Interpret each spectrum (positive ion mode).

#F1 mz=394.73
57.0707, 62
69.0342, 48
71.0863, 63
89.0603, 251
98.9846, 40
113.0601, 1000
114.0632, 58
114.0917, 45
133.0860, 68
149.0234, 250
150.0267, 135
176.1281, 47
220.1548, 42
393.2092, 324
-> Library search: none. Formula: undetermined. Low-mass fragments fit 113.0601 C6H9O2+, 89.0603 C4H9O2+, 71.0863 C5H11+, 57.0707 C4H9+. Commonly read as 89.0603 (polyethylene glycol unit), though other structures fit. Elutes at 246 s.

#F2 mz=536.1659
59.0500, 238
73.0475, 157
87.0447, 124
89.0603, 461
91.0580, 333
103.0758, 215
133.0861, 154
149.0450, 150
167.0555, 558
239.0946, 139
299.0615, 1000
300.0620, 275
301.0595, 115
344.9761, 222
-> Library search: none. Formula: undetermined. Low-mass fragments fit 149.0450 C5H9O5+, 103.0758 C5H11O2+, 89.0603 C4H9O2+, 87.0447 C4H7O2+, 59.0500 C3H7O+. Commonly read as 89.0603 (polyethylene glycol unit), though other structures fit. Elutes at 244 s.

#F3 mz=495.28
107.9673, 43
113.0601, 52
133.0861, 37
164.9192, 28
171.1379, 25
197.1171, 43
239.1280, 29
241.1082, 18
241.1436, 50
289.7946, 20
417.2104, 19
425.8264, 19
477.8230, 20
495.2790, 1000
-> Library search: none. Formula: undetermined. Low-mass fragments fit 113.0601 C6H9O2+. Elutes at 246 s.

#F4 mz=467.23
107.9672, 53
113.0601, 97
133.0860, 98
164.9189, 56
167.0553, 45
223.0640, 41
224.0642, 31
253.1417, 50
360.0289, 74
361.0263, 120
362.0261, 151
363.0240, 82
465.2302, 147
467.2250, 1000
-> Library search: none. Formula: undetermined. Low-mass fragments fit 113.0601 C6H9O2+. Elutes at 245 s.

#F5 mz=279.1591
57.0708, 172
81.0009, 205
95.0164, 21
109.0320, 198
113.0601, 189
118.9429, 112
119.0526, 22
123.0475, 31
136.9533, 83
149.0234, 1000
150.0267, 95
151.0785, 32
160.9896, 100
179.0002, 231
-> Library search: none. Formula: undetermined. Low-mass fragments fit 113.0601 C6H9O2+. Elutes at 244 s.

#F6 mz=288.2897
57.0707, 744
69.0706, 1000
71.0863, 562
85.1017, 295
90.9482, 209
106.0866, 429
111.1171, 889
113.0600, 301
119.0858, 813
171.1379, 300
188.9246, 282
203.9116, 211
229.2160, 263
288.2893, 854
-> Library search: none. Formula: undetermined. Low-mass fragments fit 106.0866 C4H12NO2+, 85.1017 C6H13+, 71.0863 C5H11+, 69.0706 C5H9+, 57.0707 C4H9+. Elutes at 246 s.

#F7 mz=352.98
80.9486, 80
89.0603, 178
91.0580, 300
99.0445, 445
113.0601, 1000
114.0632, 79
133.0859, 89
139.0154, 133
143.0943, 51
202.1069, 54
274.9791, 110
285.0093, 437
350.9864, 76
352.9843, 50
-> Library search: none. Formula: undetermined. Low-mass fragments fit 113.0601 C6H9O2+, 99.0445 C5H7O2+, 89.0603 C4H9O2+. Commonly read as 89.0603 (polyethylene glycol unit), though other structures fit. Elutes at 246 s.

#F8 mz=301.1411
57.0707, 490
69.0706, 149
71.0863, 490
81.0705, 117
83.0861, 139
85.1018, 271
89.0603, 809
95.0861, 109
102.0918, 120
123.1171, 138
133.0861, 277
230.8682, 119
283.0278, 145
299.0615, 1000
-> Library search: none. Formula: undetermined. Low-mass fragments fit 123.1171 C9H15+, 102.0918 C5H12NO+, 95.0861 C7H11+, 89.0603 C4H9O2+, 85.1018 C6H13+, 83.0861 C6H11+, 81.0705 C6H9+, 71.0863 C5H11+, 69.0706 C5H9+. Commonly read as 89.0603 (polyethylene glycol unit), though other structures fit. Elutes at 246 s.

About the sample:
Species: Entotheonella (enriched from Theonella swinhoei)
Mass spectrometer: Q Exactive
Study: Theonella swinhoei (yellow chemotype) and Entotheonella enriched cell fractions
